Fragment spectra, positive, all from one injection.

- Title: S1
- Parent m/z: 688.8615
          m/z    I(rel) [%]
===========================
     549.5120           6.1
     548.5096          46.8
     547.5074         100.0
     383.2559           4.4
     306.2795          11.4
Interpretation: Reads as inorganic or metal-containing ion. Observed at 905 s.

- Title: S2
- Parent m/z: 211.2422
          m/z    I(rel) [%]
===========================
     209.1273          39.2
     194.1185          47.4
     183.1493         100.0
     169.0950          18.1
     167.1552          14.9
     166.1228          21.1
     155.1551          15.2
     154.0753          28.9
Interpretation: No confident match or formula. Observed at 225 s.

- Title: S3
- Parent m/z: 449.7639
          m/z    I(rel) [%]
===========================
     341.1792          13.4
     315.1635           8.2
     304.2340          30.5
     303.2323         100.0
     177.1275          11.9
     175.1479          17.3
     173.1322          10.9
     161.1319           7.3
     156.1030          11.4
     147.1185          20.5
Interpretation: By mass alone: 173.1322 C13H17+, 161.1319 C12H17+, 156.1030 C8H14NO2+. Observed at 794 s.

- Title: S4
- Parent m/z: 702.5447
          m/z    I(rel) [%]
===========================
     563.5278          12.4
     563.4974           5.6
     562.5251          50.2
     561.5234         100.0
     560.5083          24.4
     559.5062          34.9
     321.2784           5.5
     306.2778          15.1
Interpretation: Ion C39H77NO7P+, likely [M+H]+ of C39H76NO7P; structure open. Observed at 1158 s.
Annotated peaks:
  561.5234 C37H69O3+
  559.5062 C37H67O3+
  321.2784 C21H37O2+
  306.2778 C20H36NO+

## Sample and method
Organism: Sorangium cellulosum
Instrument: maXis 4G
Preparation in this study: Culture extracts (pools of three biological replicates) and medium blank extracts; LC-MS on maXis 4G qTOF, auto-MS2 versus SPL-MS2 acquisition.
Study design: Method development for SPL-MS2, a data acquisition approach for LC-MS2 of myxobacterial extracts, compared with standard auto-MS2. Two Sorangium cellulosum strains were grown in several media, and extracts pooled from three biological replicates were measured in technical triplicate, together with medium blanks.
This injection: strain: So ce38; medium: M medium; method: auto-MS2; extract: culture extract
Project: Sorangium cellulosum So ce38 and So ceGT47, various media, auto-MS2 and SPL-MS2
Tags: myxobacteria, Sorangium cellulosum, SPL-MS2
